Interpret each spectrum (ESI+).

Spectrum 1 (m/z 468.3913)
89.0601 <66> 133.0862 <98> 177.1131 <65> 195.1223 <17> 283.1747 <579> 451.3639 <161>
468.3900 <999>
Tentatively Hexaethylene glycol monododecyl ether, CCCCCCCCCCCCOCCOCCOCCOCCOCCOCCO or a related isomer (C24H50O7, [M+NH4]+). Class: Organooxygen compounds. (p = 0.51). Retention time: 7 s.
Chance of each structure for C24H50O7 [M+NH4]+: Hexaethylene glycol monododecyl ether, CCCCCCCCCCCCOCCOCCOCCOCCOCCOCCO 27% | CCCCCCCCCCC(C)OCCOCCOCCOCCOCCOCCO (in silico) 4% | CCCCCCCC(CCCC)OCCOCCOCCOCCOCCOCCO 3% | not listed 66%
Fragment ions: 283.1747: C12H27O7+ (C12H27N lost) | 451.3639: C24H51O7+ (NH3 lost) | 468.3900: precursor

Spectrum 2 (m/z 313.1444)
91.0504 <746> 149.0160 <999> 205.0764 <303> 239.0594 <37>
Best ion formula, uncertain: C19H21O4+. Much of the strong signal is not assigned to this ion. Retention time: 9 s.

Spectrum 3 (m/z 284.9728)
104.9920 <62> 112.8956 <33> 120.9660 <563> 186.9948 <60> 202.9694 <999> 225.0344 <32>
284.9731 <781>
Reads as inorganic or metal-containing ion. (p = 0.80). Retention time: 21 s.

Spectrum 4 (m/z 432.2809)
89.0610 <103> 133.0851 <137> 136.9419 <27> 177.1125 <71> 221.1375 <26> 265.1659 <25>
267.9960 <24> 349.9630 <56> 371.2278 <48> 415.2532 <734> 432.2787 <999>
Likely Nonaethylene glycol, OCCOCCOCCOCCOCCOCCOCCOCCOCCO (C18H38O10, [M+NH4]+). (p = 0.82). Retention time: 21 s.
Chance of each structure for C18H38O10 [M+NH4]+: Nonaethylene glycol, OCCOCCOCCOCCOCCOCCOCCOCCOCCO 82% | not listed 18%
Fragment ions: 89.0610: C4H9O2+ from *CCOCCO | 133.0851: C6H13O3+ from *CCOCCOCCO | 177.1125: C8H17O4+ from *CCOCCOCCOCCO | 371.2278: C16H35O9+ from *OCCOCCOCCOCCOCCOCCOCCOCCO | 415.2532: C18H39O10+ (NH3 lost) | 432.2787: precursor

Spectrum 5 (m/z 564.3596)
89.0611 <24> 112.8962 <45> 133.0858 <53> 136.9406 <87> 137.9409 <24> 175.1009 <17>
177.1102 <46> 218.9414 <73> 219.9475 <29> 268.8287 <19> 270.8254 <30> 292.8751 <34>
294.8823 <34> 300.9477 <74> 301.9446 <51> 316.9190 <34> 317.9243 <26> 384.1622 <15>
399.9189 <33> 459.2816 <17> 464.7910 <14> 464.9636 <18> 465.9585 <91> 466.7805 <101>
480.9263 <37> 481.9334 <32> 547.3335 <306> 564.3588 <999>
Neutral losses: NH3 to 547.3335. Small ions: 89.0611 C4H9O2+. No formula scored well. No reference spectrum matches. Retention time: 22 s.

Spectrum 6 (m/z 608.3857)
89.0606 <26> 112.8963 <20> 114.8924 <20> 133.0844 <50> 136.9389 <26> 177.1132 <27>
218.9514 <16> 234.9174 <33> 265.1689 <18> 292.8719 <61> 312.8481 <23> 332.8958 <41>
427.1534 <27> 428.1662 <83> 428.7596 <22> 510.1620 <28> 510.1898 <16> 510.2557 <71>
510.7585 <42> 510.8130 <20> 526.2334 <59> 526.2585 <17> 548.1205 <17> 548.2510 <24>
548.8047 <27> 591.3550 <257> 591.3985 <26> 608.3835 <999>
Neutral losses: NH3 to 591.3550. Small ions: 89.0606 C4H9O2+. No formula scored well. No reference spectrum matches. Retention time: 23 s.

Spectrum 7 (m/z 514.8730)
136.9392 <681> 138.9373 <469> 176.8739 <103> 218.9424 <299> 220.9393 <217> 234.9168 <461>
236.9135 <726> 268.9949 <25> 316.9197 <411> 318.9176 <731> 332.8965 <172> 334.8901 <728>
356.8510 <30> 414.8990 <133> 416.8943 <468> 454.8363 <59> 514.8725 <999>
Reads as inorganic or metal-containing ion. (p = 0.80). Retention time: 24 s.

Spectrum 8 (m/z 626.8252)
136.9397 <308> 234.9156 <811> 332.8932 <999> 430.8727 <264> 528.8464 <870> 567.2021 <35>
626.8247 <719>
Reads as inorganic or metal-containing ion. (p = 0.80). Retention time: 25 s.

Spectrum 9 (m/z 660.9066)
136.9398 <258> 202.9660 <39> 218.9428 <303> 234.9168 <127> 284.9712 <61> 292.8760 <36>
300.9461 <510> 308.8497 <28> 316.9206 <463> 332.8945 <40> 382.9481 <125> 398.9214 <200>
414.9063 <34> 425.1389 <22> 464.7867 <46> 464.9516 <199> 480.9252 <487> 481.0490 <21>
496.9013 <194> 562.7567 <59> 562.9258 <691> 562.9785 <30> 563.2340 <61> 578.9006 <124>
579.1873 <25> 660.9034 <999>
Reads as inorganic or metal-containing ion. (p = 0.80). Retention time: 25 s.

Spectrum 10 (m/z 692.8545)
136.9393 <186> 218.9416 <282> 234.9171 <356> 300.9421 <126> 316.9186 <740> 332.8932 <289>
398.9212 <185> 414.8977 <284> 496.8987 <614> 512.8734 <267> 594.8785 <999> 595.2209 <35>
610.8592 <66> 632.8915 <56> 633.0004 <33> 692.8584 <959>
Reads as inorganic or metal-containing ion. (p = 0.80). Retention time: 25 s.

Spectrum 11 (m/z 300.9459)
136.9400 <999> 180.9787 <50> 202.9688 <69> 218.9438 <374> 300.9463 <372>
Reads as inorganic or metal-containing ion. (p = 0.80). Retention time: 26 s.

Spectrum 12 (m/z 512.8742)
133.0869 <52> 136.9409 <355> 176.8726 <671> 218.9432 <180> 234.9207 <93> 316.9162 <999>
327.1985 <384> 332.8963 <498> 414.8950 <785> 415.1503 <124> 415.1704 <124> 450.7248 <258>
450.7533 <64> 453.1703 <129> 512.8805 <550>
Reads as inorganic or metal-containing ion. (p = 0.80). Retention time: 27 s.

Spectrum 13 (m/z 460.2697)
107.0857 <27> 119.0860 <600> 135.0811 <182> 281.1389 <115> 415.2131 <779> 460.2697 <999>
Best ion formula, uncertain: C26H38NO6+. (p = 0.59). Retention time: 32 s.
Fragment ions: 119.0860: C9H11+ | 135.0811: C9H11O+ | 281.1389: C15H21O5+ (C11H17NO lost) | 415.2131: C24H31O6+ (C2H7N lost) | 460.2697: precursor

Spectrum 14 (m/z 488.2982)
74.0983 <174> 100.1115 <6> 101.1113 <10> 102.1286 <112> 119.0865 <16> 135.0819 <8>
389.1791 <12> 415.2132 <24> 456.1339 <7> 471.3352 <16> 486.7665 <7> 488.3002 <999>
Small ions: 119.0865 C9H11+, 102.1286 C6H16N+. No formula scored well. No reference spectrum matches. Retention time: 32 s.

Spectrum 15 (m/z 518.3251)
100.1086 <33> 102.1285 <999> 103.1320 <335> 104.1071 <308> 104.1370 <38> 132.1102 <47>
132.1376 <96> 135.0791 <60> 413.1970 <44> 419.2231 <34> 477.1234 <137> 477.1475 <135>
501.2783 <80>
Small ions: 132.1376 C7H18NO+, 104.1071 C5H14NO+, 102.1285 C6H16N+. Often a marker: 104.1071 (choline); isomers are possible. No formula scored well. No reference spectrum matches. Retention time: 32 s.

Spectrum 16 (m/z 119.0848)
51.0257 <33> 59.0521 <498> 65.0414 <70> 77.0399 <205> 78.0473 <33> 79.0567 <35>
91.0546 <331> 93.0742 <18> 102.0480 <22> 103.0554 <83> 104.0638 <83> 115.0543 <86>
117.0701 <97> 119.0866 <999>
Small ions: 117.0701 C9H9+, 103.0554 C8H7+, 91.0546 C7H7+. Often a marker: 91.0546 (benzyl or tropylium); isomers are possible. No formula scored well. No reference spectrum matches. Retention time: 36 s.

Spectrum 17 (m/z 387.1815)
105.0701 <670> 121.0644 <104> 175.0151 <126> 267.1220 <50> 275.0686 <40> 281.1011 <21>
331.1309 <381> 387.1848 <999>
Tentatively Cc1ccc(C2OC3COC(c4ccc(C)cc4)OC3C(C(O)CO)O2)cc1 (C22H26O6, [M+H]+). (p = 0.51). Retention time: 36 s.
Chance of each structure for C22H26O6 [M+H]+: Cc1ccc(C2OC3COC(c4ccc(C)cc4)OC3C(C(O)CO)O2)cc1 51% | Cc1ccc(C2OCC(C(O)C(O)C3COC(c4ccc(C)cc4)O3)O2)cc1 5% | not listed 44%
Fragment ions: 105.0701: C8H9+ | 121.0644: C8H9O+ | 267.1220: C14H19O5+ (C8H8O lost) | 387.1848: precursor

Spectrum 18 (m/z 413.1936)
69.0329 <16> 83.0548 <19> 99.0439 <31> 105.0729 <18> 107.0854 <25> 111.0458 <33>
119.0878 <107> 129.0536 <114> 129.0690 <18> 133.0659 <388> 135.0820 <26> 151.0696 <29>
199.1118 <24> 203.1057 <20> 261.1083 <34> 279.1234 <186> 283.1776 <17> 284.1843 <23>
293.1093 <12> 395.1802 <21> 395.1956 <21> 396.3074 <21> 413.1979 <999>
Ion C24H29O6+, likely [M+H]+ of C24H28O6; structure open. (p = 0.85). Retention time: 39 s.
Fragment ions: 69.0329: C4H5O+ | 99.0439: C5H7O2+ | 107.0854: C8H11+ | 129.0536: C6H9O3+ | 129.0690: C10H9+ | 133.0659: C9H9O+ | 135.0820: C9H11O+ | 199.1118: C14H15O+ | 203.1057: C13H15O2+ | 279.1234: C15H19O5+ (C9H10O lost) | 413.1979: precursor

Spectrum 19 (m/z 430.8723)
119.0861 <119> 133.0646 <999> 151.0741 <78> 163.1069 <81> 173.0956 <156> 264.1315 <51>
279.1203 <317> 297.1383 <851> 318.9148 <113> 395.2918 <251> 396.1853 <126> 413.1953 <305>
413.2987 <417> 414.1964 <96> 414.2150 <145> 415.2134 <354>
Small ions: 163.1069 C6H15N2O3+, 119.0861 C9H11+. No formula scored well. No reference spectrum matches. Retention time: 39 s.

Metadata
Organism: Rattus norvegicus
Strain: low responder to training (LRT)
Material: plasma
Treatment: 8 weeks exercise training
Sex: Female
Method: RP LC-QTOF
Time: 106 week of age
Title: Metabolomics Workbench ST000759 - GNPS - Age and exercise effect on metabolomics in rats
